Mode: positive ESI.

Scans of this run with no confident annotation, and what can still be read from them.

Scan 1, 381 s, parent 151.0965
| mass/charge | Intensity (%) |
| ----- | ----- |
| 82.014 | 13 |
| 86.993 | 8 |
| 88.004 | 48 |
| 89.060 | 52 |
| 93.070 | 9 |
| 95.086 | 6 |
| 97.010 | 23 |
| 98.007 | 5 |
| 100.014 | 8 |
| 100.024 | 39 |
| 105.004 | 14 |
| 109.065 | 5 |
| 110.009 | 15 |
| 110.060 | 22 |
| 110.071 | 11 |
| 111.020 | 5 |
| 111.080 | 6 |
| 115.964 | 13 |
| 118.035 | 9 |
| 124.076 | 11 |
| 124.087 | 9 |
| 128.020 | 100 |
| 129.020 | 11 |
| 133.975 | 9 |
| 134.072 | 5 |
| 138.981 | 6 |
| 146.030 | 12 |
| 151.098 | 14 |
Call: Ion formula C6H15O4+; adduct and structure open. Some main peaks are unassigned, so the spectrum may be mixed.

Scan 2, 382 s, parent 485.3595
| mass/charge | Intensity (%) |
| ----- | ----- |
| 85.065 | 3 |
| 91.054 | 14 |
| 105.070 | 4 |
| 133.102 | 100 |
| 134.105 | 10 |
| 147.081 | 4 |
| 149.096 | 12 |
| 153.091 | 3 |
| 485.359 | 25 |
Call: Best ion formula, uncertain: C29H50NaO4+. This ion alone may not settle the call. (p = 0.60).
Peak assignments: 91.054: C7H7+ | 133.102: C10H13+ | 149.096: C10H13O+ | 485.359: C29H50NaO4+ precursor

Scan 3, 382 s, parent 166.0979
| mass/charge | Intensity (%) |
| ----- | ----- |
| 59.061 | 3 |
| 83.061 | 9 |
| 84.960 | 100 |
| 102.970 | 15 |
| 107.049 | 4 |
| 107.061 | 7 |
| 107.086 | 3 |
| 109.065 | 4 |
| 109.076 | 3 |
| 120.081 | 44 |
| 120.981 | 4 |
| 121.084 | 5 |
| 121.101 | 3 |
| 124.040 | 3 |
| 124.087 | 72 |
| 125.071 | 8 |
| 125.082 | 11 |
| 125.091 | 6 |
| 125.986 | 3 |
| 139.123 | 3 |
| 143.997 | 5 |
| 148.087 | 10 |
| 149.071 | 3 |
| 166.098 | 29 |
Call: Ion C8H12N3O+, likely [M+H]+ of C8H11N3O; structure open.

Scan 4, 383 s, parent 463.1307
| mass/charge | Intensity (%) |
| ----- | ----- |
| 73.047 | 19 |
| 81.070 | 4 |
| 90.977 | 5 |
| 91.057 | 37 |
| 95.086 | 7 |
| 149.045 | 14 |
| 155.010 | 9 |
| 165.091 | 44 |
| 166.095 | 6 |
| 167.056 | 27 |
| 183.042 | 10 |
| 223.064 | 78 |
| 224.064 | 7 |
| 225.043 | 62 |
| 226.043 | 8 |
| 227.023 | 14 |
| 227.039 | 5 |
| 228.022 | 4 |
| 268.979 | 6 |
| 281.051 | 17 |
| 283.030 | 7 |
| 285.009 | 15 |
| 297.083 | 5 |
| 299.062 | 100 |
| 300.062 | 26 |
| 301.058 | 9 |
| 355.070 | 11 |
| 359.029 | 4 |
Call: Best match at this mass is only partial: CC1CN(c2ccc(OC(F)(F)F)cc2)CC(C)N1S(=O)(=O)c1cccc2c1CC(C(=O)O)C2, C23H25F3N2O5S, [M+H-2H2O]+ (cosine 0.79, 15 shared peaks). Low-mass fragments fit 165.091 C10H13O2+, 149.045 C5H9O5+, 95.086 C7H11+.

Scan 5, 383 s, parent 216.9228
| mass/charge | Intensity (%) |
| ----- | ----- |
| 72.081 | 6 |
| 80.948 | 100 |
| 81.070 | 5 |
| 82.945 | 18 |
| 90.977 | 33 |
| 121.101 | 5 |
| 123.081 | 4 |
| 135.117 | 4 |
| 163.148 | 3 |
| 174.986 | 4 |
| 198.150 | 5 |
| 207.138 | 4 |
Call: Reads as salt cluster ion (C2O2ClF3Na3+). (p = 0.97)

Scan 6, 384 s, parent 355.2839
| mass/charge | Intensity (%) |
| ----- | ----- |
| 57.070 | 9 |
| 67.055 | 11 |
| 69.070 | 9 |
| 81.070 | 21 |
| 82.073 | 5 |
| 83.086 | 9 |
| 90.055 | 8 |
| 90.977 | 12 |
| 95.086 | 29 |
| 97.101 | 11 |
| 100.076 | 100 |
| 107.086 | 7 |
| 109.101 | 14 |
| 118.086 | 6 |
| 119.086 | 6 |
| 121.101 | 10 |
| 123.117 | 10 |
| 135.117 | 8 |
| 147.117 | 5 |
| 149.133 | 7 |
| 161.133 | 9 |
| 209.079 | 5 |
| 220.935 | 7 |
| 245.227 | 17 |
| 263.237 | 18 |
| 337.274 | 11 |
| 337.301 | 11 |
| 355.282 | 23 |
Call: Best ion formula, uncertain: C21H39O4+. (p = 0.70).
Peak assignments: 57.070: C4H9+ | 67.055: C5H7+ | 69.070: C5H9+ | 81.070: C6H9+ | 83.086: C6H11+ | 95.086: C7H11+ | 97.101: C7H13+ | 107.086: C8H11+ | 109.101: C8H13+ | 119.086: C9H11+ | 121.101: C9H13+ | 123.117: C9H15+ | 135.117: C10H15+ | 147.117: C11H15+ | 149.133: C11H17+ | 161.133: C12H17+ loss of C9H22O4 | 245.227: C18H29+ loss of C3H10O4 | 263.237: C18H31O+ loss of C3H8O3 | 337.274: C21H37O3+ loss of H2O | 355.282: C21H39O4+ precursor

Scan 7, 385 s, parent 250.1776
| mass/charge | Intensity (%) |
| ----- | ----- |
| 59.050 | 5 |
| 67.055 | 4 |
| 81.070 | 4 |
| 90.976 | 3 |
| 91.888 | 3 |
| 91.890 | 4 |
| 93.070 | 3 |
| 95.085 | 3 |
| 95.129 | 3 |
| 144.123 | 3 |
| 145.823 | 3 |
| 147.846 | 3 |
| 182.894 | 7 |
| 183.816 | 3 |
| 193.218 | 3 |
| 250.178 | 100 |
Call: Ion formula C13H25NNaO2+; adduct and structure open. This ion alone may not settle the call.

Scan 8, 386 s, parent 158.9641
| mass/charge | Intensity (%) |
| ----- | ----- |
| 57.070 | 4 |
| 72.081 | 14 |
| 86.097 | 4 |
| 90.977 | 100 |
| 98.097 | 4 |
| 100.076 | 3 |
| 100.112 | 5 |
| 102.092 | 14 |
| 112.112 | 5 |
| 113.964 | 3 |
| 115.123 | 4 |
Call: No annotation.

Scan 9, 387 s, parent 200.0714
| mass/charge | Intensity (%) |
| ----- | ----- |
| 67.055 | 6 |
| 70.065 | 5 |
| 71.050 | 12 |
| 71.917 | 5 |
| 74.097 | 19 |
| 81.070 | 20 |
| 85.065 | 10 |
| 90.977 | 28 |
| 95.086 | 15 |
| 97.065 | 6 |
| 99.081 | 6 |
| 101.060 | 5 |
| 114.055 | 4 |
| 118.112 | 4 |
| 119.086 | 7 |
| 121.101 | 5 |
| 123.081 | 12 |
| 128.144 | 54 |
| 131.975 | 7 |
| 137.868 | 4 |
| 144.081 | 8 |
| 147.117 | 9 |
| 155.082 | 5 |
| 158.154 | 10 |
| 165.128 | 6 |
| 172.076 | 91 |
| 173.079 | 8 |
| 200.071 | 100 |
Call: Mass differences fit CO to 172.076. Low-mass fragments fit 144.081 C10H10N+, 123.081 C8H11O+, 121.101 C9H13+, 67.055 C5H7+.

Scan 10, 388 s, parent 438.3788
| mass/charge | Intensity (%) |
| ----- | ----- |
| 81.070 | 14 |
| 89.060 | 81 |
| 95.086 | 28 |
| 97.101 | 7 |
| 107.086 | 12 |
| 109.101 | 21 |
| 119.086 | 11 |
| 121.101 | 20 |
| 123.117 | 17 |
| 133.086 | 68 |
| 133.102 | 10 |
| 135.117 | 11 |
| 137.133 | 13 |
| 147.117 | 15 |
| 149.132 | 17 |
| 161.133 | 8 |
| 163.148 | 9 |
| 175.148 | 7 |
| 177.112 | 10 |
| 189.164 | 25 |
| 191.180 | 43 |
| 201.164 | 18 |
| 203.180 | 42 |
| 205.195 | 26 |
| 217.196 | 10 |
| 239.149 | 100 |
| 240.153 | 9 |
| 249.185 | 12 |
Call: Ion C23H52NO6+, likely [M+NH4]+ of C23H48O6; structure open. Likely class: Organooxygen compounds. This scan alone may not settle the call. (p = 0.91).
Structure candidates for C23H48O6 [M+NH4]+, most likely first: 19% 2-[2-[2-[2-(2-tridecoxyethoxy)ethoxy]ethoxy]ethoxy]ethanol, CCCCCCCCCCCCCOCCOCCOCCOCCOCCO | 5% CCCCCCCCCCCC(C)OCCOCCOCCOCCOCCO (in silico) | 76% other
Peak assignments: 81.070: C6H9+ | 95.086: C7H11+ | 97.101: C7H13+ | 107.086: C8H11+ | 109.101: C8H13+ | 119.086: C9H11+ | 121.101: C9H13+ | 123.117: C9H15+ | 133.102: C10H13+ | 135.117: C10H15+ | 137.133: C10H17+ | 147.117: C11H15+ | 149.132: C11H17+ | 161.133: C12H17+ | 163.148: C12H19+ | 175.148: C13H19+ | 189.164: C14H21+ | 191.180: C14H23+ | 201.164: C15H21+ | 203.180: C15H23+ | 205.195: C15H25+ | 217.196: C16H25+ | 239.149: C10H23O6+ loss of C13H29N

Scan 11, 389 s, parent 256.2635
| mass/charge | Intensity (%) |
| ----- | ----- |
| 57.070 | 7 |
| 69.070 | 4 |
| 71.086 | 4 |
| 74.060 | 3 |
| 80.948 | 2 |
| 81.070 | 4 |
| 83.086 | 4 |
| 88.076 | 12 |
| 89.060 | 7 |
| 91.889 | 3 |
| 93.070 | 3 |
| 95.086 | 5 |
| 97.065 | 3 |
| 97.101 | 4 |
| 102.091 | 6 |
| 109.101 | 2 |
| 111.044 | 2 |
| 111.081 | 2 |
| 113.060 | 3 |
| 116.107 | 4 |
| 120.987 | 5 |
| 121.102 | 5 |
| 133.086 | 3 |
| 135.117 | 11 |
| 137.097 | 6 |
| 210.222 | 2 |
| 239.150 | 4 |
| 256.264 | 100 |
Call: Tentatively Palmitamide, CCCCCCCCCCCCCCCC(N)=O or a related isomer (C16H33NO, [M+H]+). Likely class: Fatty Acyls. (p = 0.66).
Structure candidates for C16H33NO [M+H]+, most likely first: 66% Palmitamide, CCCCCCCCCCCCCCCC(N)=O | 34% other
Peak assignments: 57.070: C4H9+ loss of C12H25NO | 69.070: C5H9+ loss of C11H25NO | 71.086: C5H11+ loss of C11H23NO | 74.060: C3H8NO+ loss of C13H26 | 81.070: C6H9+ loss of C10H25NO | 83.086: C6H11+ loss of C10H23NO | 88.076: C4H10NO+ loss of C12H24 | 93.070: C7H9+ loss of C9H25NO | 95.086: C7H11+ loss of C9H23NO | 97.065: C6H9O+ loss of C10H25N | 97.101: C7H13+ loss of C9H21NO | 102.091: C5H12NO+ loss of C11H22 | 109.101: C8H13+ loss of C8H21NO | 111.081: C7H11O+ loss of C9H23N | 116.107: C6H14NO+ loss of C10H20 | 121.102: C9H13+ loss of C7H21NO | 135.117: C10H15+ loss of C6H19NO | 210.222: C14H28N+ loss of C2H6O | 256.264: C16H34NO+ precursor

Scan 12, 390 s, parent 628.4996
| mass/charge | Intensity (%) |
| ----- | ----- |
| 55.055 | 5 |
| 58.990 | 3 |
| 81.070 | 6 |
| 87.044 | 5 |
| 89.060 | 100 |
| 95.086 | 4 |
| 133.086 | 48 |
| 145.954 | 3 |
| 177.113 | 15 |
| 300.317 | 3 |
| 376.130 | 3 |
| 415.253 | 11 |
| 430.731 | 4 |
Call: Tentatively CCCCCCCCCCCCCCOCCOCCOCCOCCOCCOCCOCCOCCOCCO or a related isomer (C32H66O10, [M+NH4]+). Likely class: Organooxygen compounds. (p = 0.65).
Structure candidates for C32H66O10 [M+NH4]+, most likely first: 65% CCCCCCCCCCCCCCOCCOCCOCCOCCOCCOCCOCCOCCOCCO | 35% other
Peak assignments: 55.055: C4H7+ | 81.070: C6H9+ | 87.044: C4H7O2+ | 89.060: C4H9O2+ | 95.086: C7H11+ | 133.086: C6H13O3+ | 177.113: C8H17O4+ | 415.253: C18H39O10+

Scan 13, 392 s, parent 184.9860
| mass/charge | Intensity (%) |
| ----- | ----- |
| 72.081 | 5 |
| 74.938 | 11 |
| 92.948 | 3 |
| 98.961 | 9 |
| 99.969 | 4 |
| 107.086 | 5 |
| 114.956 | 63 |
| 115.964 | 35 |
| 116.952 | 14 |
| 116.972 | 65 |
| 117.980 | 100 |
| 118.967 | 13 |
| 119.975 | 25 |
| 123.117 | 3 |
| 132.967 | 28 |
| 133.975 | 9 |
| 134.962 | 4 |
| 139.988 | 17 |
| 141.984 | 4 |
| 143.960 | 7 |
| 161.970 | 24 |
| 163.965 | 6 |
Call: Reads as inorganic or metal-containing ion. (p = 0.80)

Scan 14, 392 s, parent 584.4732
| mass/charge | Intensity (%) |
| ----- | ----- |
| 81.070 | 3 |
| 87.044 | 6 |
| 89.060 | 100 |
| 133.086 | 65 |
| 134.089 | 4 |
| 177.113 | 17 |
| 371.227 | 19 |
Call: Tentatively CCCCCCCCCCCCCCOCCOCCOCCOCCOCCOCCOCCOCCO or a related isomer (C30H62O9, [M+NH4]+). Likely class: Organooxygen compounds. (p = 0.59).
Structure candidates for C30H62O9 [M+NH4]+, most likely first: 59% CCCCCCCCCCCCCCOCCOCCOCCOCCOCCOCCOCCOCCO | 41% other
Peak assignments: 87.044: C4H7O2+ | 89.060: C4H9O2+ | 133.086: C6H13O3+ | 177.113: C8H17O4+ | 371.227: C16H35O9+

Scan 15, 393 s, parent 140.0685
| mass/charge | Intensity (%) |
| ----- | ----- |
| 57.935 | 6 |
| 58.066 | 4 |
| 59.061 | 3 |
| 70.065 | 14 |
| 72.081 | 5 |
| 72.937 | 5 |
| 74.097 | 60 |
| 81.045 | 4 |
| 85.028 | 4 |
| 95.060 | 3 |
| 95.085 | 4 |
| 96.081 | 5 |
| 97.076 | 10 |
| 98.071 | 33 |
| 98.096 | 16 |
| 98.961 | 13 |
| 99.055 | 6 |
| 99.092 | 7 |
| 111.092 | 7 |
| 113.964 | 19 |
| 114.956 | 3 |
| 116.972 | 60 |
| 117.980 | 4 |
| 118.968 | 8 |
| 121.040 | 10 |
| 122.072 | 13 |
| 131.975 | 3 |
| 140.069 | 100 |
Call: Low-mass fragments fit 99.055 C4H7N2O+, 98.071 C4H8N3+, 95.060 C5H7N2+, 81.045 C4H5N2+, 72.081 C4H10N+, 70.065 C4H8N+, 59.061 C2H7N2+, 58.066 C3H8N+. Possible markers: 70.065 (proline immonium).

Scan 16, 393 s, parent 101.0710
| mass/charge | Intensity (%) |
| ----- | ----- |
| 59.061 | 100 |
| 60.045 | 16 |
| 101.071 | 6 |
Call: Ion C4H9N2O+, likely [M+H]+ of C4H8N2O; structure open. (p = 0.79).
Structure candidates for C4H8N2O [M+H]+, most likely first: 19% N-(1-aminoethenyl)acetamide, C=C(N)NC(C)=O | 7% N-(methyliminomethyl)acetamide, CN=CNC(C)=O | 74% other
Peak assignments: 59.061: C2H7N2+ loss of C2H2O | 60.045: C2H6NO+ loss of C2H3N | 101.071: C4H9N2O+ precursor

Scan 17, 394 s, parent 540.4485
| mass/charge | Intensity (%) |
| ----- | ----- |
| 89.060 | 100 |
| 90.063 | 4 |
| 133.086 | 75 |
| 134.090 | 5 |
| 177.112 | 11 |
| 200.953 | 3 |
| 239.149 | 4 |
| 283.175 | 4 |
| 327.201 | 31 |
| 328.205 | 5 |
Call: Tentatively CCCCCCCCCCCCCCOCCOCCOCCOCCOCCOCCOCCO or a related isomer (C28H58O8, [M+NH4]+). Likely class: Organooxygen compounds. (p = 0.59).
Structure candidates for C28H58O8 [M+NH4]+, most likely first: 59% CCCCCCCCCCCCCCOCCOCCOCCOCCOCCOCCOCCO | 41% other
Peak assignments: 283.175: C12H27O7+ | 327.201: C14H31O8+

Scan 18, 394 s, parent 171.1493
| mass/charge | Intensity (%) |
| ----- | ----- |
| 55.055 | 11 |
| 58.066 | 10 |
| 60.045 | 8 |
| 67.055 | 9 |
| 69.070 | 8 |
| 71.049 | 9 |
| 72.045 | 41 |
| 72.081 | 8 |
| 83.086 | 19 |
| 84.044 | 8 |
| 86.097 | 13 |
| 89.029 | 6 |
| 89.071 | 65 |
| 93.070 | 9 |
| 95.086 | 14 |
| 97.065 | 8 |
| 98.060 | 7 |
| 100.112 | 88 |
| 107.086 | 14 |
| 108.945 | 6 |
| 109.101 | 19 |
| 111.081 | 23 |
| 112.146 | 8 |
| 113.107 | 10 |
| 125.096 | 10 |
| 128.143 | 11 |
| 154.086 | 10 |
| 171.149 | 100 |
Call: Ion C9H19N2O+, likely [M+H]+ of C9H18N2O; structure open. (p = 0.87).
Structure candidates for C9H18N2O [M+H]+, most likely first: 4% 3-amino-N-cyclohexylpropanamide, NCCC(=O)NC1CCCCC1 | 4% 1-Cyclohexyl-3-ethylurea, CCNC(=O)NC1CCCCC1 | 3% 2-amino-N-cyclohexylpropanamide, CC(N)C(=O)NC1CCCCC1 | 89% other
Peak assignments: 55.055: C4H7+ loss of C5H12N2O | 58.066: C3H8N+ loss of C6H11NO | 60.045: C2H6NO+ loss of C7H13N | 67.055: C5H7+ loss of C4H12N2O | 69.070: C5H9+ loss of C4H10N2O | 71.049: C4H7O+ loss of C5H12N2 | 72.045: C3H6NO+ loss of C6H13N | 72.081: C4H10N+ loss of C5H9NO | 83.086: C6H11+ loss of C3H8N2O | 84.044: C4H6NO+ loss of C5H13N | 86.097: C5H12N+ loss of C4H7NO | 89.071: C3H9N2O+ loss of C6H10 | 93.070: C7H9+ loss of C2H10N2O | 95.086: C7H11+ loss of C2H8N2O | 97.065: C6H9O+ loss of C3H10N2 | 98.060: C5H8NO+ loss of C4H11N | 100.112: C6H14N+ loss of C3H5NO | 107.086: C8H11+ loss of CH8N2O | 109.101: C8H13+ loss of CH6N2O | 111.081: C7H11O+ loss of C2H8N2 | 113.107: C6H13N2+ loss of C3H6O | 125.096: C8H13O+ loss of CH6N2 | 128.143: C8H18N+ loss of HNCO | 171.149: C9H19N2O+ precursor

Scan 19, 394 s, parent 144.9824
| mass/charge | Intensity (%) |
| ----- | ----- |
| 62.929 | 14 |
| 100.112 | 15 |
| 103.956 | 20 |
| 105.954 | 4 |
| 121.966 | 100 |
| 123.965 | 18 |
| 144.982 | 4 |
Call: Reads as inorganic or metal-containing ion. (p = 0.80)
